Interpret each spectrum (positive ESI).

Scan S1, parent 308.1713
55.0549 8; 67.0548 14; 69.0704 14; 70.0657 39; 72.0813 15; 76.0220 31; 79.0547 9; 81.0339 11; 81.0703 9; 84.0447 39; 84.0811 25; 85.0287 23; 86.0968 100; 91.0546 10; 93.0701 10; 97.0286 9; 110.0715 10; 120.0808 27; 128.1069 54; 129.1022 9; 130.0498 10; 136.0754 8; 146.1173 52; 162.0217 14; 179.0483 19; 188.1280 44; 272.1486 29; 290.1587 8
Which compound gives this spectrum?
Fragments with one fitting formula: 130.0498 C5H8NO3+, 97.0286 C5H5O2+, 93.0701 C7H9+, 91.0546 C7H7+, 86.0968 C5H12N+, 85.0287 C4H5O2+, 84.0811 C5H10N+, 84.0447 C4H6NO+, 81.0703 C6H9+, 81.0339 C5H5O+, 79.0547 C6H7+, 72.0813 C4H10N+, 70.0657 C4H8N+, 69.0704 C5H9+, 67.0548 C5H7+, 55.0549 C4H7+. Formula candidates: C13H26NO7+, score 0.35. RT 2.3 min.

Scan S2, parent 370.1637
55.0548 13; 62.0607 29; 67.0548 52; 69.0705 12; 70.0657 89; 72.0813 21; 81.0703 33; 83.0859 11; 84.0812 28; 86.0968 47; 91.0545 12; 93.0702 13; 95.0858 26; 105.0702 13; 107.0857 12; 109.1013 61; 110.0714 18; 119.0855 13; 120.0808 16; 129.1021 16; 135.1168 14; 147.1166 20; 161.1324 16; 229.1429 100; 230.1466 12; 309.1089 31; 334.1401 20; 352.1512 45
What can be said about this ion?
A weak lead: LPE 9:1;O, C14H28NO8P, [M+H]+. A better scan would help confirm this. RT 2.3 min.
Fragment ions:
- 352.1512 = C14H27NO7P+ loss of H2O
- 309.1089 = C12H22O7P+ loss of C2H7NO
- 229.1429 = C12H21O4+ loss of C2H8NO4P
- 161.1324 = C12H17+
- 147.1166 = C11H15+
- 135.1168 = C10H15+
- 120.0808 = C8H10N+
- 119.0855 = C9H11+
- 109.1013 = C8H13+
- 107.0857 = C8H11+
- 105.0702 = C8H9+
- 95.0858 = C7H11+
- 93.0702 = C7H9+
- 91.0545 = C7H7+
- 86.0968 = C5H12N+
- 84.0812 = C5H10N+
- 83.0859 = C6H11+
- 81.0703 = C6H9+
- 72.0813 = C4H10N+
- 70.0657 = C4H8N+
- 69.0705 = C5H9+
- 67.0548 = C5H7+
- 62.0607 = C2H8NO+
- 55.0548 = C4H7+

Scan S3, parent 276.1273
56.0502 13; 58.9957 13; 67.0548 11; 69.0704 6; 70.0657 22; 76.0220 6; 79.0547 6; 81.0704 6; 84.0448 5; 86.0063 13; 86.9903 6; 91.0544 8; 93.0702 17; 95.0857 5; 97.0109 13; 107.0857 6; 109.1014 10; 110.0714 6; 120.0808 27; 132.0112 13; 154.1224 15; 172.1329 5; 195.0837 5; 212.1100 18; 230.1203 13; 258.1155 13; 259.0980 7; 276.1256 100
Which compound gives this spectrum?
Tentatively 2-(7-carboxyheptyl)-1,3-thiazolidine-4-carboxylic acid, O=C(O)CCCCCCCC1NC(C(=O)O)CS1 (C12H21NO4S, [M+H]+). RT 2.3 min.
Fragment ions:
- 276.1256 = precursor
- 258.1155 = C12H20NO3S+ loss of H2O
- 230.1203 = C11H20NO2S+ loss of CH2O2
- 212.1100 = C11H18NOS+ loss of CH2O2 + H2O
- 195.0837 = C11H15OS+ loss of CH7NO3
- 172.1329 = C9H18NO2+ loss of C3H4O2S
- 154.1224 = C9H16NO+ loss of C3H6O3S
- 132.0112 = C4H6NO2S+ loss of C8H16O2
- 120.0808 = C8H10N+ loss of C4H12O4S
- 109.1014 = C8H13+ loss of C4H9NO4S
- 107.0857 = C8H11+ loss of C4H11NO4S
- 97.0109 = C5H5S+ loss of C7H17NO4
- 95.0857 = C7H11+ loss of C5H11NO4S
- 93.0702 = C7H9+ loss of C5H13NO4S
- 91.0544 = C7H7+ loss of C5H15NO4S
- 86.9903 = C3H3OS+ loss of C9H19NO3
- 86.0063 = C3H4NS+ loss of C9H18O4
- 84.0448 = C4H6NO+ loss of C8H16O3S
- 81.0704 = C6H9+ loss of C6H13NO4S
- 79.0547 = C6H7+ loss of C6H15NO4S
- 76.0220 = C2H6NS+
- 70.0657 = C4H8N+
- 69.0704 = C5H9+
- 67.0548 = C5H7+
- 58.9957 = C2H3S+
- 56.0502 = C3H6N+
Structure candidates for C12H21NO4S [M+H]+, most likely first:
- 2-(7-carboxyheptyl)-1,3-thiazolidine-4-carboxylic acid, O=C(O)CCCCCCCC1NC(C(=O)O)CS1 (69%)
- something else (31%)

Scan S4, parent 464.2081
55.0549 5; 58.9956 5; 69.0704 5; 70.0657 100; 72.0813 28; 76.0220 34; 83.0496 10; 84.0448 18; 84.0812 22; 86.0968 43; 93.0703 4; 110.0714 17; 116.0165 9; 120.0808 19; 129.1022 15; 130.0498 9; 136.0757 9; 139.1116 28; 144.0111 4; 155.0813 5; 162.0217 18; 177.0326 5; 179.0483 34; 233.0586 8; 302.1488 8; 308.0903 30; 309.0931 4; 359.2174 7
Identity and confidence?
Likely 4-hydroxynonenal glutathione, CCCCCC(O)C(CC=O)SCC(NC(=O)CCC(N)C(=O)O)C(=O)NCC(=O)O or a close isomer (C19H33N3O8S, [M+H]+). Class: Carboxylic acids and derivatives. RT 2.3 min.
Fragment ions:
- 359.2174 = C17H31N2O6+ loss of C2H3NO2S
- 308.0903 = C10H18N3O6S+ loss of C9H16O2
- 179.0483 = C5H11N2O3S+
- 177.0326 = C5H9N2O3S+
- 162.0217 = C5H8NO3S+
- 155.0813 = C7H11N2O2+
- 144.0111 = C5H6NO2S+
- 139.1116 = C9H15O+
- 136.0757 = C8H10NO+
- 130.0498 = C5H8NO3+
- 129.1022 = C6H13N2O+
- 120.0808 = C8H10N+
- 116.0165 = C4H6NOS+
- 110.0714 = C5H8N3+
- 86.0968 = C5H12N+
- 84.0812 = C5H10N+
- 84.0448 = C4H6NO+
- 83.0496 = C5H7O+
- 76.0220 = C2H6NS+
- 72.0813 = C4H10N+
- 70.0657 = C4H8N+
- 69.0704 = C5H9+
- 58.9956 = C2H3S+
- 55.0549 = C4H7+
Structure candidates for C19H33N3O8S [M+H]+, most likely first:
- GSHNA, CCCCCC1OC(O)CC1SCC(NC(=O)CCC(N)C(=O)O)C(=O)NCC(=O)O (30%)
- 4-hydroxynonenal glutathione, CCCCCC(O)C(CC=O)SCC(NC(=O)CCC(N)C(=O)O)C(=O)NCC(=O)O (29%)
- something else (41%)

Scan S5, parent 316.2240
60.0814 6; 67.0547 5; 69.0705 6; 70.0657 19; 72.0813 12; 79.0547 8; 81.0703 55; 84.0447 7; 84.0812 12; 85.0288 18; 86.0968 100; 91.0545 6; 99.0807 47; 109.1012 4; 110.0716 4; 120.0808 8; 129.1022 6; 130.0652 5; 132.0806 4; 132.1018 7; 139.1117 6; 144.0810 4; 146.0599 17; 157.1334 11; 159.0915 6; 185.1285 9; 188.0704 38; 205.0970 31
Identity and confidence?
C15H30N3O4+; most likely C15H29N3O4 as [M+H]+. No structure assigned. A better scan would help confirm this. RT 2.3 min.
Fragment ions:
- 185.1285 = C9H17N2O2+ loss of C6H13NO2
- 159.0915 = C10H11N2+ loss of C5H19NO4
- 157.1334 = C8H17N2O+ loss of C7H13NO3
- 146.0599 = C9H8NO+ loss of C6H22N2O3
- 144.0810 = C10H10N+ loss of C5H20N2O4
- 139.1117 = C9H15O+ loss of C6H15N3O3
- 132.1018 = C6H14NO2+ loss of C9H16N2O2
- 130.0652 = C9H8N+ loss of C6H22N2O4
- 129.1022 = C6H13N2O+ loss of C9H17NO3
- 120.0808 = C8H10N+ loss of C7H20N2O4
- 110.0716 = C5H8N3+
- 109.1012 = C8H13+
- 99.0807 = C6H11O+
- 91.0545 = C7H7+
- 86.0968 = C5H12N+
- 85.0288 = C4H5O2+
- 84.0812 = C5H10N+
- 84.0447 = C4H6NO+
- 81.0703 = C6H9+
- 79.0547 = C6H7+
- 72.0813 = C4H10N+
- 70.0657 = C4H8N+
- 69.0705 = C5H9+
- 67.0547 = C5H7+
- 60.0814 = C3H10N+

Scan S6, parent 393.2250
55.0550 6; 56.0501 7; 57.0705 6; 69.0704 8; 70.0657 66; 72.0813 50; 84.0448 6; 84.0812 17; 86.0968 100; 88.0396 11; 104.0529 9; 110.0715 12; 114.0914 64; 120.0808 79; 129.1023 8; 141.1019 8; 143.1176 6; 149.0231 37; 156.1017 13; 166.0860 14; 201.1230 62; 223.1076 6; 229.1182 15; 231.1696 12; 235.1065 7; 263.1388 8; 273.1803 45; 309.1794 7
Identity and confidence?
Fragments with one fitting formula: 120.0808 C8H10N+, 110.0715 C5H8N3+, 88.0396 C3H6NO2+, 86.0968 C5H12N+, 84.0812 C5H10N+, 84.0448 C4H6NO+, 72.0813 C4H10N+, 70.0657 C4H8N+, 69.0704 C5H9+, 57.0705 C4H9+, 56.0501 C3H6N+, 55.0550 C4H7+. RT 2.3 min.

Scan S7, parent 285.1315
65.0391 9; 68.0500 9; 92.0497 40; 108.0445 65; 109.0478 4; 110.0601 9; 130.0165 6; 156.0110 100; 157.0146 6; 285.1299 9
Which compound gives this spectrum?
Fragments with one fitting formula: 92.0497 C6H6N+, 68.0500 C4H6N+, 65.0391 C5H5+. RT 2.4 min.

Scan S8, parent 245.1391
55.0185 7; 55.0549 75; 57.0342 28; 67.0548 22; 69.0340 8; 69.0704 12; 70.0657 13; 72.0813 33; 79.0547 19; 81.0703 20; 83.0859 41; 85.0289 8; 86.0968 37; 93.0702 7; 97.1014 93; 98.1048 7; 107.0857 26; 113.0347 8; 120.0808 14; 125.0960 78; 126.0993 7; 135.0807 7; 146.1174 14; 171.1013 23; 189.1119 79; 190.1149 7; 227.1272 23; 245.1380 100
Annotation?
Neutral losses: C6H10O5 to 83.0859. Fragments with one fitting formula: 120.0808 C8H10N+, 107.0857 C8H11+, 97.1014 C7H13+, 93.0702 C7H9+, 86.0968 C5H12N+, 85.0289 C4H5O2+, 83.0859 C6H11+, 81.0703 C6H9+, 79.0547 C6H7+, 72.0813 C4H10N+, 70.0657 C4H8N+, 69.0704 C5H9+, 69.0340 C4H5O+, 67.0548 C5H7+, 57.0342 C3H5O+, 55.0549 C4H7+, 55.0185 C3H3O+. RT 2.4 min.

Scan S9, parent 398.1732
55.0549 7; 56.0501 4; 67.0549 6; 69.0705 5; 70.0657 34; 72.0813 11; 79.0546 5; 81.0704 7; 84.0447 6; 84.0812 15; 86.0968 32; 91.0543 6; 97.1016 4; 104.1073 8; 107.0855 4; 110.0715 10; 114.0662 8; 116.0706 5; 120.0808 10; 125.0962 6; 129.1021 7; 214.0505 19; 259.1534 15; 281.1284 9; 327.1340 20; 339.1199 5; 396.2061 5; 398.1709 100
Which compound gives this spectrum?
Tentative composition C16H29N3NaO5S+. RT 2.4 min.
Fragment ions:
- 398.1709 = precursor
- 327.1340 = C13H24N2NaO4S+ loss of C3H5NO
- 281.1284 = C12H22N2NaO2S+ loss of C4H7NO3
- 129.1021 = C6H13N2O+
- 125.0962 = C8H13O+
- 120.0808 = C8H10N+
- 116.0706 = C5H10NO2+
- 114.0662 = C4H8N3O+
- 110.0715 = C5H8N3+
- 107.0855 = C8H11+
- 104.1073 = C5H14NO+
- 97.1016 = C7H13+
- 91.0543 = C7H7+
- 86.0968 = C5H12N+
- 84.0812 = C5H10N+
- 84.0447 = C4H6NO+
- 81.0704 = C6H9+
- 79.0546 = C6H7+
- 72.0813 = C4H10N+
- 70.0657 = C4H8N+
- 69.0705 = C5H9+
- 67.0549 = C5H7+
- 56.0501 = C3H6N+
- 55.0549 = C4H7+

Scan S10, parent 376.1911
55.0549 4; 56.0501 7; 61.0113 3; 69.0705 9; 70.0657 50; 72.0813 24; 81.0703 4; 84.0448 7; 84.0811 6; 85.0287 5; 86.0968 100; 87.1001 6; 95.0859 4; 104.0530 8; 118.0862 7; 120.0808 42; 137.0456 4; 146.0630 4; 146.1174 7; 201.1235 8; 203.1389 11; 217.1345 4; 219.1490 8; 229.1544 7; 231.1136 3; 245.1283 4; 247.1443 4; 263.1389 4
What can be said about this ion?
Fragments with one fitting formula: 120.0808 C8H10N+, 118.0862 C5H12NO2+, 86.0968 C5H12N+, 85.0287 C4H5O2+, 84.0811 C5H10N+, 84.0448 C4H6NO+, 72.0813 C4H10N+, 70.0657 C4H8N+, 69.0705 C5H9+, 56.0501 C3H6N+. RT 2.4 min.

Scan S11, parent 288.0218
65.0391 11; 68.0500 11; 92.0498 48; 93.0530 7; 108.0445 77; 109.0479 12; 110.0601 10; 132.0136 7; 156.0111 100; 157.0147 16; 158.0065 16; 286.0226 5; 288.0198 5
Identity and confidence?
C10H11ClN3O3S+; most likely C10H10ClN3O3S as [M+H]+. No structure assigned. A better scan would help confirm this. RT 2.4 min.
Fragment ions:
- 288.0198 = precursor
- 156.0111 = C6H6NO2S+ loss of C4H5ClN2O
- 110.0601 = C6H8NO+ loss of C4H3ClN2O2S
- 108.0445 = C6H6NO+ loss of C4H5ClN2O2S
- 92.0498 = C6H6N+ loss of C4H5ClN2O3S
- 68.0500 = C4H6N+
- 65.0391 = C5H5+
Structure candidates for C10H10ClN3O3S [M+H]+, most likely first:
- Cc1onc(NS(=O)(=O)c2ccc(N)cc2)c1Cl (47%)
- something else (53%)

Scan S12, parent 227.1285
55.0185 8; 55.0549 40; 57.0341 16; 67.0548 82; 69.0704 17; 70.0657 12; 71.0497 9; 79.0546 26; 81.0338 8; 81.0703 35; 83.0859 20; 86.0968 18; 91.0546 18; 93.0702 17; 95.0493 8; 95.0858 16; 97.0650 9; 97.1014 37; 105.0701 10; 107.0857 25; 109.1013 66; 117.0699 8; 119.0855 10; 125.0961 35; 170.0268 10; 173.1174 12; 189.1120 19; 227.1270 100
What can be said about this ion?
Neutral losses: C5H8O4 to 95.0858, C6H10O4 to 81.0703. Fragments with one fitting formula: 119.0855 C9H11+, 109.1013 C8H13+, 107.0857 C8H11+, 105.0701 C8H9+, 97.1014 C7H13+, 97.0650 C6H9O+, 95.0858 C7H11+, 95.0493 C6H7O+, 93.0702 C7H9+, 91.0546 C7H7+, 86.0968 C5H12N+, 83.0859 C6H11+, 81.0703 C6H9+, 81.0338 C5H5O+, 79.0546 C6H7+, 71.0497 C4H7O+, 70.0657 C4H8N+, 69.0704 C5H9+, 67.0548 C5H7+, 57.0341 C3H5O+, 55.0549 C4H7+, 55.0185 C3H3O+. Formula candidates: C13H15N4+, score 0.15. RT 2.4 min.

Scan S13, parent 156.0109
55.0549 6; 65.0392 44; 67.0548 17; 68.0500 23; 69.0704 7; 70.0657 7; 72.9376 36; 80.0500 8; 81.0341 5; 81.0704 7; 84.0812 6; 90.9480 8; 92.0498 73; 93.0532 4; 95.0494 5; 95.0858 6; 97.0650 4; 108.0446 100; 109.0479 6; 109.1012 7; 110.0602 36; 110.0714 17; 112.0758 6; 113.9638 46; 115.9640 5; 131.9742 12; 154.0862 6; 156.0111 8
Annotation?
Likely Sulfanilic acid, Nc1ccc(S(=O)(=O)O)cc1 (C6H7NO3S, [M+H-H2O]+). RT 2.4 min.
Fragment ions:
- 156.0111 = precursor
- 113.9638 = C3NO2S+ loss of C3H6
- 108.0446 = C6H6NO+ loss of OS
- 92.0498 = C6H6N+ (piece *c1ccc(N)cc1)
- 81.0341 = C5H5O+ loss of CHNOS
- 80.0500 = C5H6N+ loss of CO2S
- 68.0500 = C4H6N+ loss of C2O2S
- 65.0392 = C5H5+ loss of CHNO2S
Structure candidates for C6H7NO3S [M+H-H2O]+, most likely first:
- Sulfanilic acid, Nc1ccc(S(=O)(=O)O)cc1 (78%)
- 6-iminocyclohexa-1,4-diene-1-sulfonic acid, N=C1C=CCC=C1S(=O)(=O)O (7%)
- 1H-azepine-3-sulfonic acid, O=S(=O)(O)C1=CNC=CC=C1 (4%)
- something else (11%)

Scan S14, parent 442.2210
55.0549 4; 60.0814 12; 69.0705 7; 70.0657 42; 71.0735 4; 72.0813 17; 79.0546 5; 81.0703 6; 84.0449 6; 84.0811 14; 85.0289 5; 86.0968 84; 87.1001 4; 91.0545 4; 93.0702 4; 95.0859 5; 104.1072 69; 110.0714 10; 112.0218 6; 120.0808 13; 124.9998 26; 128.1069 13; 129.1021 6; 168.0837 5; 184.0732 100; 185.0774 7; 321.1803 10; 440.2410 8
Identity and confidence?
Fragments with one fitting formula: 120.0808 C8H10N+, 110.0714 C5H8N3+, 104.1072 C5H14NO+, 86.0968 C5H12N+, 84.0811 C5H10N+, 84.0449 C4H6NO+, 81.0703 C6H9+, 79.0546 C6H7+, 72.0813 C4H10N+, 70.0657 C4H8N+, 69.0705 C5H9+, 60.0814 C3H10N+. RT 2.4 min.

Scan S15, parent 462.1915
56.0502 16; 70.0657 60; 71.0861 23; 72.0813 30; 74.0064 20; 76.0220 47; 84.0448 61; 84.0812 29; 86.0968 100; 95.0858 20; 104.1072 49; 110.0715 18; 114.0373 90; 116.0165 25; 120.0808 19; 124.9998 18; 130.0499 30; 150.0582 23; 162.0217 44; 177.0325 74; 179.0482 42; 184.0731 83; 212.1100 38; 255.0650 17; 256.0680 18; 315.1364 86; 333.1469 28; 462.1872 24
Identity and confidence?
Fragments with one fitting formula: 130.0499 C5H8NO3+, 120.0808 C8H10N+, 110.0715 C5H8N3+, 104.1072 C5H14NO+, 95.0858 C7H11+, 86.0968 C5H12N+, 84.0812 C5H10N+, 84.0448 C4H6NO+, 72.0813 C4H10N+, 71.0861 C5H11+, 70.0657 C4H8N+, 56.0502 C3H6N+. Formula candidates: C19H32N3O8S+, score 0.11. RT 2.4 min.

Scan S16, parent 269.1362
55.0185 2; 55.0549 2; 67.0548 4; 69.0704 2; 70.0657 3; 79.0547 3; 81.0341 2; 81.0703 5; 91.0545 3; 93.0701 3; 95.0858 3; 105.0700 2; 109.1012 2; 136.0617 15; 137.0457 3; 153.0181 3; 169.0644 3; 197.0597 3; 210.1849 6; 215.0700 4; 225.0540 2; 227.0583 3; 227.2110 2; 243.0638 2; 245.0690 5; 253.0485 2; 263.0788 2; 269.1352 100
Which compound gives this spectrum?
Fragments with one fitting formula: 109.1012 C8H13+, 105.0700 C8H9+, 95.0858 C7H11+, 93.0701 C7H9+, 91.0545 C7H7+, 81.0703 C6H9+, 79.0547 C6H7+, 70.0657 C4H8N+, 69.0704 C5H9+, 67.0548 C5H7+, 55.0549 C4H7+, 55.0185 C3H3O+. RT 2.4 min.

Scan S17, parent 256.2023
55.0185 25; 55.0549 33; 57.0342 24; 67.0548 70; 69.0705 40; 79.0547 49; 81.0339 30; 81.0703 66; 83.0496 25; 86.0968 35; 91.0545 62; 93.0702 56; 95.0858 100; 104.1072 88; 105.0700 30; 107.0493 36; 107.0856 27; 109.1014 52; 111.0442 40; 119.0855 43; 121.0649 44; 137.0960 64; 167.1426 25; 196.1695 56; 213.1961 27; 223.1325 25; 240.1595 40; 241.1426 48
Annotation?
Fragments with one fitting formula: 119.0855 C9H11+, 109.1014 C8H13+, 107.0856 C8H11+, 105.0700 C8H9+, 104.1072 C5H14NO+, 95.0858 C7H11+, 93.0702 C7H9+, 91.0545 C7H7+, 86.0968 C5H12N+, 83.0496 C5H7O+, 81.0703 C6H9+, 81.0339 C5H5O+, 79.0547 C6H7+, 69.0705 C5H9+, 67.0548 C5H7+, 57.0342 C3H5O+, 55.0549 C4H7+, 55.0185 C3H3O+. Formula candidates: C13H26N3O2+, score 0.16. RT 2.4 min.

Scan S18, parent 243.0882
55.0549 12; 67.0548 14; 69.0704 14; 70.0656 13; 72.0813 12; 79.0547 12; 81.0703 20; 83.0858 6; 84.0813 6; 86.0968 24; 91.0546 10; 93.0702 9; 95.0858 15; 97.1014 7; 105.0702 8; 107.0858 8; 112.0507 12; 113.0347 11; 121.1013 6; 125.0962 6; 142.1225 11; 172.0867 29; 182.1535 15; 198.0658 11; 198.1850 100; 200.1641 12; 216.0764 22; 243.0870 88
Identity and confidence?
Tentative composition C12H11N4O2+. RT 2.4 min.

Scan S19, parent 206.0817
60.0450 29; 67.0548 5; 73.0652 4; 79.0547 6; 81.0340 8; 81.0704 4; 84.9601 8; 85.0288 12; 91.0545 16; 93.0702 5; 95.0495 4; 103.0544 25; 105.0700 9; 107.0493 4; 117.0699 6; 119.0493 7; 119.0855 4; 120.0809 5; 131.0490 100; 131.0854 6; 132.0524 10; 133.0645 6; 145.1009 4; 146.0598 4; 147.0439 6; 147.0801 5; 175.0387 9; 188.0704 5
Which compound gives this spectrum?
C11H12NO3+; most likely C11H11NO3 as [M+H]+. No structure assigned. RT 2.4 min.
Fragment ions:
- 188.0704 = C11H10NO2+ loss of H2O
- 175.0387 = C10H7O3+ loss of CH5N
- 147.0801 = C10H11O+ loss of CHNO2
- 147.0439 = C9H7O2+ loss of C2H5NO
- 133.0645 = C9H9O+ loss of C2H3NO2
- 131.0854 = C10H11+ loss of CHNO3
- 131.0490 = C9H7O+ loss of C2H5NO2
- 120.0809 = C8H10N+ loss of C3H2O3
- 119.0855 = C9H11+ loss of C2HNO3
- 119.0493 = C8H7O+ loss of C3H5NO2
- 117.0699 = C9H9+ loss of C2H3NO3
- 107.0493 = C7H7O+ loss of C4H5NO2
- 105.0700 = C8H9+ loss of C3H3NO3
- 103.0544 = C8H7+ loss of C3H5NO3
- 93.0702 = C7H9+ loss of C4H3NO3
- 91.0545 = C7H7+ loss of C4H5NO3
- 85.0288 = C4H5O2+ loss of C7H7NO
- 81.0704 = C6H9+ loss of C5H3NO3
- 81.0340 = C5H5O+ loss of C6H7NO2
- 79.0547 = C6H7+ loss of C5H5NO3
- 67.0548 = C5H7+ loss of C6H5NO3
- 60.0450 = C2H6NO+ loss of C9H6O2
Structure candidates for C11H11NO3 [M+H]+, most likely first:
- N-Cinnamoylglycine, O=C(O)CNC(=O)C=Cc1ccccc1 (17%)
- something else (83%)

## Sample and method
Source: Mus musculus
Mass spectrometer: Q Exactive Plus
Time: 17 days after infection
Method: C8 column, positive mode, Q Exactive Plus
Treatment: infected, vehicle (water)
Health: acute Chagas disease
Strain: C3H/HeJ
Material: oesophagus
Title: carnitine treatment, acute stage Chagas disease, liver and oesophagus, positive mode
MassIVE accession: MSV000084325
